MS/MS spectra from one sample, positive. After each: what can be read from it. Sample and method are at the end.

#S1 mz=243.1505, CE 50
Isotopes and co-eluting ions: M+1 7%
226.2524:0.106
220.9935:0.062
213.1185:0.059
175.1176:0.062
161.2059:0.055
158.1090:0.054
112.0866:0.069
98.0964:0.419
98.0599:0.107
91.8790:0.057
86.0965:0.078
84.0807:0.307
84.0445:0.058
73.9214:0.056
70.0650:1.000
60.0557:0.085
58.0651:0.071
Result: Tentative composition C12H21N2O3+. What was isolated is the M+2 isotope of that ion. RT 980 s.

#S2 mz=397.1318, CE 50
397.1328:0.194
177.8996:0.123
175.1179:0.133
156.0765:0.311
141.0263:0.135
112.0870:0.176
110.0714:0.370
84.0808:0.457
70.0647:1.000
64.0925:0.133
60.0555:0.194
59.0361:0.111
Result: Small ions: 156.0765 C6H10N3O2+, 112.0870 C5H10N3+, 110.0714 C5H8N3+, 84.0808 C5H10N+, 70.0647 C4H8N+. Formula candidates: C20H21N4O3S+, score 0.09. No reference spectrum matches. RT 980 s.

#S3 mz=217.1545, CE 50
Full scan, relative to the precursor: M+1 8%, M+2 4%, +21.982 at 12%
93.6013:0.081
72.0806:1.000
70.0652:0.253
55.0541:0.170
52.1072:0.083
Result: Likely formula C10H20N2O3 ([M+H]+, ion C10H21N2O3+). RT 981 s.
Chance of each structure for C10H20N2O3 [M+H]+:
  Valylvaline, CC(C)C(N)C(=O)NC(C(=O)O)C(C)C, p=0.15
  not listed, p=0.85
Assigned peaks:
  55.0541: C4H7+
  70.0652: C4H8N+
  72.0806: C4H10N+

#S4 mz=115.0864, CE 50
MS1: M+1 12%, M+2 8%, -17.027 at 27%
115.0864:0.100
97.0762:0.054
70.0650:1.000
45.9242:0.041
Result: Composition C5H11N2O+; not identified further. RT 981 s.
Chance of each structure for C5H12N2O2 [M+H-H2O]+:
  Ornithine, NCCCC(N)C(=O)O, p=0.30
  not listed, p=0.70
Assigned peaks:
  70.0650: C4H8N+ (loss of CH3NO)
  97.0762: C5H9N2+ (loss of H2O)
  115.0864: C5H11N2O+ precursor

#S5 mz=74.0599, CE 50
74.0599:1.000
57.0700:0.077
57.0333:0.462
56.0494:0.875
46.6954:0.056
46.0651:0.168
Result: Likely formula C3H7NO ([M+H]+, ion C3H8NO+). RT 982 s.
Chance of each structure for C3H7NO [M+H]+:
  Aminoacetone, CC(=O)CN, p=0.39
  Propanamide, CCC(N)=O, p=0.09
  2-aminoprop-2-en-1-ol, C=C(N)CO, p=0.03
  not listed, p=0.49
Assigned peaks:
  46.0651: C2H8N+ (loss of CO)
  56.0494: C3H6N+ (loss of H2O)
  57.0333: C3H5O+ (loss of NH3)
  74.0599: C3H8NO+ precursor

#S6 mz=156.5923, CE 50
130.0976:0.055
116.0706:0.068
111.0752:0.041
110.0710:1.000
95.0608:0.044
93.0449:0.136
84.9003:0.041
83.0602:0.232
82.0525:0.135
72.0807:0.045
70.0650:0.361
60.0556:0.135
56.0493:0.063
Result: No formula scored well. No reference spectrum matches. RT 982 s.

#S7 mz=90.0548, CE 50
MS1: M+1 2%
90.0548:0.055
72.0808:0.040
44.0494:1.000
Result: [M+H]+ of C3H7NO2; best candidate, uncertain: Alanine, CC(N)C(=O)O. RT 982 s.
Chance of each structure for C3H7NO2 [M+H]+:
  Alanine, CC(N)C(=O)O, p=0.51
  Sarcosine, CNCC(=O)O, p=0.13
  not listed, p=0.36
Assigned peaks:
  44.0494: C2H6N+ (loss of CH2O2)
  90.0548: C3H8NO2+ precursor

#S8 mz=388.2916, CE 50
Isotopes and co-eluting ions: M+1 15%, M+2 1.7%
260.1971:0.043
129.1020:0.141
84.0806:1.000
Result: Likely formula C18H37N5O4 ([M+H]+, ion C18H38N5O4+). RT 983 s.
Chance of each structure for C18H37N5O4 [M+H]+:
  lysylleucyllysine, CC(C)CC(NC(=O)C(N)CCCCN)C(=O)NC(CCCCN)C(=O)O, p=0.13
  leucyllysyllysine, CC(C)CC(N)C(=O)NC(CCCCN)C(=O)NC(CCCCN)C(=O)O, p=0.04
  lysylisoleucyllysine, CCC(C)C(NC(=O)C(N)CCCCN)C(=O)NC(CCCCN)C(=O)O, p=0.04
  not listed, p=0.79
Assigned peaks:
  84.0806: C5H10N+
  129.1020: C6H13N2O+
  260.1971: C12H26N3O3+

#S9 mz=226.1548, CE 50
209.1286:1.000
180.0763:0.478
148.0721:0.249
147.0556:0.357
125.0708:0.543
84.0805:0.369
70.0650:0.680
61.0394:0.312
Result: Tentative composition C11H20N3O2+. The spectrum may be mixed. RT 983 s.
Assigned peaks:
  70.0650: C4H8N+
  84.0805: C5H10N+
  125.0708: C6H9N2O+
  209.1286: C11H17N2O2+ (loss of NH3)

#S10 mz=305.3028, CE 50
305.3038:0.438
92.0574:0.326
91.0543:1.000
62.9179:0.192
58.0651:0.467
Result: [M]+ of C21H38N: Benzododecinium, CCCCCCCCCCCC[N+](C)(C)Cc1ccccc1, or an isomer much like it. What was isolated is the M+1 isotope of that ion. RT 983 s.

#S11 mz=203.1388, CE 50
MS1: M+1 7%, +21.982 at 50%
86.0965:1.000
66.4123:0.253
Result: Likely formula C9H18N2O3 ([M+H]+, ion C9H19N2O3+). Class: Carboxylic acids and derivatives. A better scan would help confirm this. RT 984 s.
Chance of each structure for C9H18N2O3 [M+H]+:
  Ala-Leu, CC(C)CC(NC(=O)C(C)N)C(=O)O, p=0.33
  Leu-ala, CC(C)CC(N)C(=O)NC(C)C(=O)O, p=0.07
  Ala-Ile, CCC(C)C(NC(=O)C(C)N)C(=O)O, p=0.05
  H-Beta-Ala-Leu-OH, CC(C)CC(NC(=O)CCN)C(=O)O, p=0.03
  not listed, p=0.52
Assigned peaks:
  86.0965: C5H12N+

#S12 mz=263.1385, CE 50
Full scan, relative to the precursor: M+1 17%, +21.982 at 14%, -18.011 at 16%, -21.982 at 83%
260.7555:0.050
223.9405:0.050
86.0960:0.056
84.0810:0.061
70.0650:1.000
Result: Tentative composition C14H19N2O3+. RT 984 s.
Assigned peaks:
  70.0650: C4H8N+
  84.0810: C5H10N+
  86.0960: C5H12N+

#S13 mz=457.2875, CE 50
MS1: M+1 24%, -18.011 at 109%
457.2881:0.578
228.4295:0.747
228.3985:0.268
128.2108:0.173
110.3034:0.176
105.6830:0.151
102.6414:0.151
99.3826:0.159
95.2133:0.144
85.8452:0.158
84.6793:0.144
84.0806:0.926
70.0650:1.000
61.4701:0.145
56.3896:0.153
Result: Tentative composition C19H37N8O5+. Much of the strong signal is not assigned to this ion. RT 984 s.

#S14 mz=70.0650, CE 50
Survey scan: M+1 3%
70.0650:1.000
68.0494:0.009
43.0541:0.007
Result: Composition C4H8N+; not identified further. RT 984 s.

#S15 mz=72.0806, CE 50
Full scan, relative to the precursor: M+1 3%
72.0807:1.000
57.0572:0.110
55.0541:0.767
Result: Composition C4H10N+; not identified further. Possibly formed in the source. RT 984 s.
Assigned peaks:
  55.0541: C4H7+ (loss of NH3)
  72.0807: C4H10N+ precursor

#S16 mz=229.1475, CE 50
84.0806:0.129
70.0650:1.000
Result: Small ions: 84.0806 C5H10N+, 70.0650 C4H8N+. Formula candidates: C10H21N4S+, score 0.09. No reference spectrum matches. The spectrum may be mixed. RT 984 s.

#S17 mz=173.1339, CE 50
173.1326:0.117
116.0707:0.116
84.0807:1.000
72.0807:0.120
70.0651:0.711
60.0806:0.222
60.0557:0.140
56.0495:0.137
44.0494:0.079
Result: No formula scored well. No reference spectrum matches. RT 985 s.

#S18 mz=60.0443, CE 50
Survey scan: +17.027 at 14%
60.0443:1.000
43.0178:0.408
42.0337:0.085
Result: Likely Acetamide, CC(N)=O (C2H5NO, [M+H]+). RT 985 s.
Chance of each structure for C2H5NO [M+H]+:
  Acetamide, CC(N)=O, p=0.81
  not listed, p=0.19
Assigned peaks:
  42.0337: C2H4N+ (loss of H2O)
  43.0178: C2H3O+ (loss of NH3)
  60.0443: C2H6NO+ precursor

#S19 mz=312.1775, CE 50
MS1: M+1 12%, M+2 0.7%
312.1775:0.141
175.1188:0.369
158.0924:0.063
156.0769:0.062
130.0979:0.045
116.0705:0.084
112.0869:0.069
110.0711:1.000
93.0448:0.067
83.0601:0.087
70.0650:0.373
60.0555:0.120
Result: Tentatively arginylhistidine, N=C(N)NCCCC(N)C(=O)NC(Cc1cnc[nH]1)C(=O)O or a related isomer (C12H21N7O3, [M+H]+). RT 986 s.
Chance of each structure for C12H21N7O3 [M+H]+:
  arginylhistidine, N=C(N)NCCCC(N)C(=O)NC(Cc1cnc[nH]1)C(=O)O, p=0.32
  histidylarginine, NC(N)=NCCCC(NC(=O)C(N)Cc1cnc[nH]1)C(=O)O, p=0.05
  not listed, p=0.63
Assigned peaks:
  70.0650: C4H8N+
  83.0601: C4H7N2+
  93.0448: C5H5N2+
  110.0711: C5H8N3+
  112.0869: C5H10N3+
  116.0705: C5H10NO2+
  130.0979: C5H12N3O+
  156.0769: C6H10N3O2+
  158.0924: C6H12N3O2+
  175.1188: C6H15N4O2+
  312.1775: C12H22N7O3+ precursor

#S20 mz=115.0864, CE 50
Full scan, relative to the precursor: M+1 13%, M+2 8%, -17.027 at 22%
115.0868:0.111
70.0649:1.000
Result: Composition C5H11N2O+; not identified further. A better scan would help confirm this. RT 986 s.
Chance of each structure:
  Ornithine, NCCCC(N)C(=O)O as [M+H-H2O]+, p=0.30
  prolinamide, NC(=O)C1CCCN1 as [M+H]+, p=0.06
  3-aminopiperidin-2-one, NC1CCCNC1=O as [M+H]+, p=0.03
  not listed, p=0.61
Assigned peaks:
  70.0649: C4H8N+ (loss of CH3NO)
  115.0868: C5H11N2O+ precursor

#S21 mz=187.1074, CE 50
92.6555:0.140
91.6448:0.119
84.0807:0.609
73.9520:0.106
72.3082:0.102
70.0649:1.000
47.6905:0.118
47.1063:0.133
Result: Likely formula C8H14N2O3 ([M+H]+, ion C8H15N2O3+). The spectrum may be mixed. RT 987 s.
Chance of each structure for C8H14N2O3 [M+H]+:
  Alanyl-proline, CC(N)C(=O)N1CCCC1C(=O)O, p=0.32
  not listed, p=0.68
Assigned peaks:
  70.0649: C4H8N+
  84.0807: C5H10N+

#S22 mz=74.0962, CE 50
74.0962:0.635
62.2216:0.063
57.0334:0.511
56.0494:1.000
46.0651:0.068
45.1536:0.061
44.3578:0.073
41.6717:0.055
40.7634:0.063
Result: Tentative composition C4H12N+. The spectrum may be mixed. RT 988 s.

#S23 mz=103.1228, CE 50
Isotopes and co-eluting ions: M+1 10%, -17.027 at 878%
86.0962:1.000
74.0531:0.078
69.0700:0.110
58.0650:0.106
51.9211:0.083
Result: Likely Cadaverine, NCCCCCN (C5H14N2, [M+H]+). RT 988 s.
Chance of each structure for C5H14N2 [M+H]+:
  Cadaverine, NCCCCCN, p=0.75
  not listed, p=0.25
Assigned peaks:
  58.0650: C3H8N+ (loss of C2H7N)
  86.0962: C5H12N+ (loss of NH3)

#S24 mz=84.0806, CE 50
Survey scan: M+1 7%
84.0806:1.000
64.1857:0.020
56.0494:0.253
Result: Composition C5H10N+; not identified further. A better scan would help confirm this. RT 988 s.
Chance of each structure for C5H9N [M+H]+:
  Pentanenitrile, CCCCC#N, p=0.11
  2-Methylbutyronitrile, CCC(C)C#N, p=0.05
  not listed, p=0.84
Assigned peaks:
  56.0494: C3H6N+ (loss of C2H4)
  84.0806: C5H10N+ precursor

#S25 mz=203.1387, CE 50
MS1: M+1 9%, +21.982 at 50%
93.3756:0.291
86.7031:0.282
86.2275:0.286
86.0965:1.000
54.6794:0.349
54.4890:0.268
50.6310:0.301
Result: Composition C9H19N2O3+; not identified further. A better scan would help confirm this. Much of the strong signal is not assigned to this ion. RT 988 s.

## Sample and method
MS platform: Thermo Orbitrap Exploris 240
Sample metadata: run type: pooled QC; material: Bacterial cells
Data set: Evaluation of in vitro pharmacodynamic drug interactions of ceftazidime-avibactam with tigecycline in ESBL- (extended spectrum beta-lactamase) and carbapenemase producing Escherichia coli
